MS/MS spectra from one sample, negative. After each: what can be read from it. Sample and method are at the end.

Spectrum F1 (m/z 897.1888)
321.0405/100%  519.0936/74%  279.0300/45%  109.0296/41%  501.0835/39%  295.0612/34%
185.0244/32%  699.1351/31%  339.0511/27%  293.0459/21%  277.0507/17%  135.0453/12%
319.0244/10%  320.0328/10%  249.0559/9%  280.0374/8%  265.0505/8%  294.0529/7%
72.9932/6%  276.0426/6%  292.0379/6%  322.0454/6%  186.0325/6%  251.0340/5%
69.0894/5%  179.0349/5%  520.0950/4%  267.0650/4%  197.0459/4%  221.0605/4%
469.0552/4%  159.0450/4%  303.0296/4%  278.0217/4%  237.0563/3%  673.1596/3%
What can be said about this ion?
Tentative composition C45H37O20-. Confidence 0.60. Energy setting: 27.5.

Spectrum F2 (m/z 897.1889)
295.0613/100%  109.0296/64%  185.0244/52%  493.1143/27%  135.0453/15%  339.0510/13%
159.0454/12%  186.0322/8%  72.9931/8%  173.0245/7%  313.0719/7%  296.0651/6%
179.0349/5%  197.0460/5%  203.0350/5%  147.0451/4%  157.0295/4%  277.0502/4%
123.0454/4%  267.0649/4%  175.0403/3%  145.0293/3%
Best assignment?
Likely formula C45H38O20 ([M-H]-, ion C45H37O20-). Confidence 0.76. Energy setting: 27.5.

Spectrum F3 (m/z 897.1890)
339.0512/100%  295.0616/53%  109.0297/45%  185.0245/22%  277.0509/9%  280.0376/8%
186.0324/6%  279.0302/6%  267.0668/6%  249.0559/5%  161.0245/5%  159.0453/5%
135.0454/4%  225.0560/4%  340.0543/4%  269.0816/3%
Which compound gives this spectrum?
Fragment formulas: 339.0512 C18H11O7-, 295.0616 C17H11O5-, 109.0297 C6H5O2-. Likely formula C45H38O20 ([M-H]-, ion C45H37O20-). Confidence 0.75. Energy setting: 27.5.

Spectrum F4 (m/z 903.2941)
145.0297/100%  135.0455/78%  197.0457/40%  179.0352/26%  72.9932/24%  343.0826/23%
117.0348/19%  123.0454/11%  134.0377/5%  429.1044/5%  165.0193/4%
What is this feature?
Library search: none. No formula scored well. Small ions: 123.0454 C7H7O2-, 72.9932 C2HO3-. Energy setting: 27.5.

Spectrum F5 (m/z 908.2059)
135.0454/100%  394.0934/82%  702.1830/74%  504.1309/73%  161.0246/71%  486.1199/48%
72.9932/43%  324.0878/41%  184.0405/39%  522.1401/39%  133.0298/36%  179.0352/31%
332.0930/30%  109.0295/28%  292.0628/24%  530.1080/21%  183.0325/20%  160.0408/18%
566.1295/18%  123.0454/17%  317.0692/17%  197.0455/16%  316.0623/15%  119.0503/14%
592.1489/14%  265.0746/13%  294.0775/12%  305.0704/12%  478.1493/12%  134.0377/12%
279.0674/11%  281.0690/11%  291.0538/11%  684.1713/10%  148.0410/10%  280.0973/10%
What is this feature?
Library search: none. No formula scored well. Small ions: 123.0454 C7H7O2-, 109.0295 C6H5O2-, 72.9932 C2HO3-. Energy setting: 27.5.

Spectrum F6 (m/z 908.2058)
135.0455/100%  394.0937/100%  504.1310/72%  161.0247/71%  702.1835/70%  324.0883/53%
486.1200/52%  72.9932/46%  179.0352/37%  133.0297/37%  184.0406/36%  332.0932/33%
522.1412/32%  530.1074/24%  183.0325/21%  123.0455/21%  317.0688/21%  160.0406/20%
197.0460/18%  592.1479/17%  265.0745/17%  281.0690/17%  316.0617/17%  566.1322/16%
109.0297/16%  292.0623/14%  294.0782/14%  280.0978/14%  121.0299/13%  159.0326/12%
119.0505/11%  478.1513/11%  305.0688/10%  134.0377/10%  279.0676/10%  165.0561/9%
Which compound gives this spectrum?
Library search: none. No formula scored well. Small ions: 123.0455 C7H7O2-, 109.0297 C6H5O2-, 72.9932 C2HO3-. Energy setting: 27.5.

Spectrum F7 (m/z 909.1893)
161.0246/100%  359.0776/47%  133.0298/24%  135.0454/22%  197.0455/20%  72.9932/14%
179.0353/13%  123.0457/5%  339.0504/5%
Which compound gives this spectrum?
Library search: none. No formula scored well. Small ions: 123.0457 C7H7O2-, 72.9932 C2HO3-. Energy setting: 27.5.

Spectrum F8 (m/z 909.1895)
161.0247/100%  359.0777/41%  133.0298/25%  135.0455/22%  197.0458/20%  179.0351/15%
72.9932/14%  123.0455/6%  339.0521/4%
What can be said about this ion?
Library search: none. No formula scored well. Small ions: 123.0455 C7H7O2-, 72.9932 C2HO3-. Energy setting: 27.5.

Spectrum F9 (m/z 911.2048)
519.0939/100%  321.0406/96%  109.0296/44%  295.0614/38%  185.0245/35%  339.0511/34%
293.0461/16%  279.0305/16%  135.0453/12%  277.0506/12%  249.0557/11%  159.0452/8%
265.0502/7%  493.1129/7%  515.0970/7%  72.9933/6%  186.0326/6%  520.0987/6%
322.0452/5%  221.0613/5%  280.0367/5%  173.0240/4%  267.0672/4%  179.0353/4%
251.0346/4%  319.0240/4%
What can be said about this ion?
Tentative composition C46H39O20-. Confidence 0.50. Energy setting: 27.5.

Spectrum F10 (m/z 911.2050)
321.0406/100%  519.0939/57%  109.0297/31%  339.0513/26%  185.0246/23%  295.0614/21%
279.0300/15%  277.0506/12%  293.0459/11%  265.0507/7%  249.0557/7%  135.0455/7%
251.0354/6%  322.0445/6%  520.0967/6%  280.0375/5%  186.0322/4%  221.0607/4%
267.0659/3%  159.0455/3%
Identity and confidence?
Main product ions: 519.0939 C27H19O11-, 339.0513 C18H11O7-, 109.0297 C6H5O2-. Tentative composition C46H39O20-. Confidence 0.50. Energy setting: 27.5.

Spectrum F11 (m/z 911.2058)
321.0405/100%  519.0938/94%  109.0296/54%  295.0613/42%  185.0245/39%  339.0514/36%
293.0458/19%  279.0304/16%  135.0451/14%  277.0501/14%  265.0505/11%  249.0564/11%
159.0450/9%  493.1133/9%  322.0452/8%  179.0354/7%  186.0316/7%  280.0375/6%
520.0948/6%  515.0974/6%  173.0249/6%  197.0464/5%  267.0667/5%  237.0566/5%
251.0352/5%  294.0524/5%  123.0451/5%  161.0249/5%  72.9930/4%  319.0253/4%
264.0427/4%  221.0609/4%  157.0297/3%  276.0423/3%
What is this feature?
Tentative composition C46H39O20-. Confidence 0.50. Energy setting: 27.5.

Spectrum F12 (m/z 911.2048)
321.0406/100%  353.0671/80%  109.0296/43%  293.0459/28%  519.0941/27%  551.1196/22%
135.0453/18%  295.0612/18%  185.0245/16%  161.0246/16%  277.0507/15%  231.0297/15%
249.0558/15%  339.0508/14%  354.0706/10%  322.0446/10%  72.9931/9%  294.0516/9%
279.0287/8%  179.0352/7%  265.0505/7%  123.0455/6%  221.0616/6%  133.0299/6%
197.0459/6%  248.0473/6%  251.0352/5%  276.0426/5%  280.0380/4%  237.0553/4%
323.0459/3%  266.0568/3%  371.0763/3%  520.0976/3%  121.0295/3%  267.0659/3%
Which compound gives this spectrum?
Tentative composition C46H39O20-. Confidence 0.50. Energy setting: 27.5.

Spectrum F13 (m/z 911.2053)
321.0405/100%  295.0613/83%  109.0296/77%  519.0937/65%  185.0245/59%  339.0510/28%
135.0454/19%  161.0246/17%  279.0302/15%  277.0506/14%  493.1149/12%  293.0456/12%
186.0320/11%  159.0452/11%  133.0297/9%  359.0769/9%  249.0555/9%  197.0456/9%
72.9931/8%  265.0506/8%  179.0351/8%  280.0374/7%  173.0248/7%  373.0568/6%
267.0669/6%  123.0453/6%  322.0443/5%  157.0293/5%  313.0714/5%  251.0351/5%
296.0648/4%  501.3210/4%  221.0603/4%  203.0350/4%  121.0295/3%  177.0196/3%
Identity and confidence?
Tentative composition C46H39O20-. Confidence 0.50. Energy setting: 27.5.

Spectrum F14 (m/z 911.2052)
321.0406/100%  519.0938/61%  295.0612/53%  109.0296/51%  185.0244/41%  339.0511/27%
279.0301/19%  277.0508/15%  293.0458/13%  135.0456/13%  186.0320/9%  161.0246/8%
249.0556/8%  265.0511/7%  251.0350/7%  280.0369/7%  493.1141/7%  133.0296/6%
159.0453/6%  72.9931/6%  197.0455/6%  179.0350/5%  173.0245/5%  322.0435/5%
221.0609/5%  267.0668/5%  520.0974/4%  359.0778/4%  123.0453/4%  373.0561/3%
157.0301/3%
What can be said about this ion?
Tentative composition C46H39O20-. Confidence 0.50. Energy setting: 27.5.

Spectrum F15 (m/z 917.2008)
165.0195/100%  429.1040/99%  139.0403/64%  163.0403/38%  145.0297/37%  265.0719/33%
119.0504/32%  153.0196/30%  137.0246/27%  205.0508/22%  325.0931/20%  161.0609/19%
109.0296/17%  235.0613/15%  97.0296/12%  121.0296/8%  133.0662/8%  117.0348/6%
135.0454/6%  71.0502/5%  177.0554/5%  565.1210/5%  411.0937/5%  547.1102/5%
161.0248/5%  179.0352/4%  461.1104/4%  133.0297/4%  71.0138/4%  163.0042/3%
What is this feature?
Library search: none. No formula scored well. Small ions: 139.0403 C7H7O3-, 109.0296 C6H5O2-, 97.0296 C5H5O2-, 71.0502 C4H7O-. Energy setting: 27.5.

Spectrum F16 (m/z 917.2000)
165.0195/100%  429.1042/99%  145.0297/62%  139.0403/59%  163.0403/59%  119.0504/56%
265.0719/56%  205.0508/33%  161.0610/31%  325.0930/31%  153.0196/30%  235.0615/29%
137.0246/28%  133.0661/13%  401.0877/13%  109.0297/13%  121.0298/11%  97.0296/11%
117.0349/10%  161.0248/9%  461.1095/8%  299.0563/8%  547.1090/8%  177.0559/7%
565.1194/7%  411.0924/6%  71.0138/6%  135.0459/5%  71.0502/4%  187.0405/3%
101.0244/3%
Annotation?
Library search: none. No formula scored well. Small ions: 139.0403 C7H7O3-, 109.0297 C6H5O2-, 97.0296 C5H5O2-, 71.0138 C3H3O2-. Energy setting: 27.5.
